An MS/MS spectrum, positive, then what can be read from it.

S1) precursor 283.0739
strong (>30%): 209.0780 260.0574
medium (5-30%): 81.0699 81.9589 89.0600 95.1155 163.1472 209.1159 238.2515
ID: Formula: undetermined. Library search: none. Eluted at 3.5 min.

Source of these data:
Instrument: LTQ Orbitrap Elite
Run type: blank
Method: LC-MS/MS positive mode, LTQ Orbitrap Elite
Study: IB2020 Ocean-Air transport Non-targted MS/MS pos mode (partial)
